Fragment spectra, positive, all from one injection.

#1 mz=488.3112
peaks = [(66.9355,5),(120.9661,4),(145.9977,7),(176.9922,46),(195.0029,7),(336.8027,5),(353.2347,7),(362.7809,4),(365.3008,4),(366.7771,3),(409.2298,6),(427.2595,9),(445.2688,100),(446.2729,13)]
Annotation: Composition C23H48NNaO6P+; not identified further. Observed at 37.5 min.

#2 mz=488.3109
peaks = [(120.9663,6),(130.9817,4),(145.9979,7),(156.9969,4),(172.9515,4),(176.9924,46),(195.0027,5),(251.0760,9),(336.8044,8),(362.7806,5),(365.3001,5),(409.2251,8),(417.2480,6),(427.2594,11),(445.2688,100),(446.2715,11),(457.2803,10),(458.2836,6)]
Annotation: Composition C23H48NNaO6P+; not identified further. This ion alone may not settle the call. Observed at 37.8 min.

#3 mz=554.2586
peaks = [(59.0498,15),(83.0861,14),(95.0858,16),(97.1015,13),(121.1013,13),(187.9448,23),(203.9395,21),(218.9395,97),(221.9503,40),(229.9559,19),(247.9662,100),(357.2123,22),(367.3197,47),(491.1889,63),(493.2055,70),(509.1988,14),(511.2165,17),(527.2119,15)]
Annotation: Low-mass fragments fit 121.1013 C9H13+, 97.1015 C7H13+, 95.0858 C7H11+, 83.0861 C6H11+, 59.0498 C3H7O+. Formula: undetermined. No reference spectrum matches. Observed at 37.9 min.

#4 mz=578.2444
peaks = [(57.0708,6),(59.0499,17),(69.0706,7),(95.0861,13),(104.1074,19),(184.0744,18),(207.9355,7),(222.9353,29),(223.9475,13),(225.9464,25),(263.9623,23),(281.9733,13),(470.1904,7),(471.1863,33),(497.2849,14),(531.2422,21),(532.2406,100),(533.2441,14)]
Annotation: Precursor loses CH2O2 to 532.2406. Low-mass fragments fit 104.1074 C5H14NO+, 95.0861 C7H11+, 69.0706 C5H9+. Often a marker: 104.1074 (choline); isomers are possible. Formula: undetermined. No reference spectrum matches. Observed at 38.0 min.

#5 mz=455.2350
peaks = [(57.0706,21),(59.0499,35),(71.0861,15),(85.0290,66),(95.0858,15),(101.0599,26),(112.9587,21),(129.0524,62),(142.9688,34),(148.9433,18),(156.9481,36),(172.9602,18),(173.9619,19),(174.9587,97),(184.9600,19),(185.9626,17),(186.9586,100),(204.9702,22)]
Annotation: Low-mass fragments fit 101.0599 C5H9O2+, 95.0858 C7H11+, 85.0290 C4H5O2+, 71.0861 C5H11+, 57.0706 C4H9+. Formula: undetermined. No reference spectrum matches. Observed at 38.2 min.

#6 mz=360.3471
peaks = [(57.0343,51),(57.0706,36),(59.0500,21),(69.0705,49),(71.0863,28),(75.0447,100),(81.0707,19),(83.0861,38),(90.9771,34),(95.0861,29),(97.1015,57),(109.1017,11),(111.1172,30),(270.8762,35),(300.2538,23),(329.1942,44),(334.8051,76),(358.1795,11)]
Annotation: Best ion formula, uncertain: C21H46NO3+. Observed at 38.2 min.
Peak assignments: 57.0343 C3H5O+ | 57.0706 C4H9+ | 59.0500 C3H7O+ | 69.0705 C5H9+ | 71.0863 C5H11+ | 75.0447 C3H7O2+ | 81.0707 C6H9+ | 83.0861 C6H11+ | 95.0861 C7H11+ | 97.1015 C7H13+ | 109.1017 C8H13+ | 111.1172 C8H15+
Ranked candidates for C21H42O3 [M+NH4]+: Propylene glycol monostearate, CCCCCCCCCCCCCCCCCC(=O)OCC(C)O 0.15 | something else 0.85

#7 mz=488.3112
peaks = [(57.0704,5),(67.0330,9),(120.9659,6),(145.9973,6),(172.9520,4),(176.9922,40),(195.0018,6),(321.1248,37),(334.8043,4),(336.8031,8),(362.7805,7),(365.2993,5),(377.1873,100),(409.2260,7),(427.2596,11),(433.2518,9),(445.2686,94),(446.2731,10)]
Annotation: Composition C23H48NNaO6P+; not identified further. Observed at 38.3 min.

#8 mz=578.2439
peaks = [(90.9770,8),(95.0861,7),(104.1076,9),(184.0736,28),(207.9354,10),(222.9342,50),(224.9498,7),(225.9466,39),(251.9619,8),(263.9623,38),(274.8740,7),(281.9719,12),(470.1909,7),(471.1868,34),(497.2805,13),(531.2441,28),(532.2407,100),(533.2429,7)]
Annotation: Precursor loses CH2O2 to 532.2407. Low-mass fragments fit 104.1076 C5H14NO+, 95.0861 C7H11+. Formula: undetermined. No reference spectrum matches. Observed at 38.3 min.

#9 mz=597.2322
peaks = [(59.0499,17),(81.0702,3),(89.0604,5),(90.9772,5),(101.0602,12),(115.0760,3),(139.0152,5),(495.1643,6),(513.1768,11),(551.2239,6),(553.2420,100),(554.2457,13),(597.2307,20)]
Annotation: Low-mass fragments fit 101.0602 C5H9O2+, 59.0499 C3H7O+. Formula: undetermined. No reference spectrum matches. Observed at 38.4 min.

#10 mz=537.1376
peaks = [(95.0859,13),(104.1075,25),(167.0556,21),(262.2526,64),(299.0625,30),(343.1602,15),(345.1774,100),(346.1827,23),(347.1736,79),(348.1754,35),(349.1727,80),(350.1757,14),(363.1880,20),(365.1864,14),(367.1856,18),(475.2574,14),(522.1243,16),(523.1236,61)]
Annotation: Low-mass fragments fit 104.1075 C5H14NO+, 95.0859 C7H11+. Often a marker: 104.1075 (choline); isomers are possible. Formula: undetermined. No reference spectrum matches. Observed at 38.8 min.

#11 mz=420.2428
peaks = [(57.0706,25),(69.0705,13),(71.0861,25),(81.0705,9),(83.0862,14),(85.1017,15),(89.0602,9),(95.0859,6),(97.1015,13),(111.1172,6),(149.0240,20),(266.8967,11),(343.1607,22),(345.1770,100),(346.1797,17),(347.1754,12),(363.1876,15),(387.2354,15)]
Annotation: Low-mass fragments fit 111.1172 C8H15+, 97.1015 C7H13+, 95.0859 C7H11+, 89.0602 C4H9O2+, 85.1017 C6H13+, 83.0862 C6H11+, 81.0705 C6H9+, 71.0861 C5H11+, 69.0705 C5H9+. Formula: undetermined. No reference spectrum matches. Observed at 38.8 min.

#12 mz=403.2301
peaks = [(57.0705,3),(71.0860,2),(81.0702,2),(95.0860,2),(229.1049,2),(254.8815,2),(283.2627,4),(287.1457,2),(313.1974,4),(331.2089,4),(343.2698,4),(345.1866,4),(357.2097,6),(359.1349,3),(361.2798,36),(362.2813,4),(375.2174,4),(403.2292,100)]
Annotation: Low-mass fragments fit 95.0860 C7H11+, 81.0702 C6H9+, 71.0860 C5H11+, 57.0705 C4H9+. Formula: undetermined. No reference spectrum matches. Observed at 39.0 min.

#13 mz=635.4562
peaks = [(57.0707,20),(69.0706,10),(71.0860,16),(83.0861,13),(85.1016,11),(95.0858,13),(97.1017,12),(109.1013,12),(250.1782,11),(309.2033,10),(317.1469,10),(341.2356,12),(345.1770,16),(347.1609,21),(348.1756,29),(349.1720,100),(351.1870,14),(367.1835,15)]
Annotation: Low-mass fragments fit 109.1013 C8H13+, 97.1017 C7H13+, 95.0858 C7H11+, 85.1016 C6H13+, 83.0861 C6H11+, 71.0860 C5H11+, 69.0706 C5H9+. Formula: undetermined. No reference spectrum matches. Observed at 39.0 min.

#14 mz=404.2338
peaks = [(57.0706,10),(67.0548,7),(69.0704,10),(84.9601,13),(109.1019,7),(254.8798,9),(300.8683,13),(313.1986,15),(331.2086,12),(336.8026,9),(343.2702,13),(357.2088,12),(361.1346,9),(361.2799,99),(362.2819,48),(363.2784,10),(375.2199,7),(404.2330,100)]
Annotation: Low-mass fragments fit 109.1019 C8H13+, 69.0704 C5H9+, 67.0548 C5H7+. Formula: undetermined. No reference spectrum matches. Observed at 39.1 min.

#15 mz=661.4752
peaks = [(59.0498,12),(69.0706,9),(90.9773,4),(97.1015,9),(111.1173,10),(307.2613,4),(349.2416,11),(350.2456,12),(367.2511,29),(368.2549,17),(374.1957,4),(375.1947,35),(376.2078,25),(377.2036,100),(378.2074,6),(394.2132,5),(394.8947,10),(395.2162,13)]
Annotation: Low-mass fragments fit 111.1173 C8H15+, 97.1015 C7H13+, 69.0706 C5H9+, 59.0498 C3H7O+. Formula: undetermined. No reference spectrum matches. Observed at 39.7 min.

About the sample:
Sample origin: Vulcanidas insolatus
Mass spectrometer: Q Exactive
Preparation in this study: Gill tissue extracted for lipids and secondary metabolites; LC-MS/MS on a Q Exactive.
This injection: material: gill tissue
Data set: Bathymodiolus comp
MassIVE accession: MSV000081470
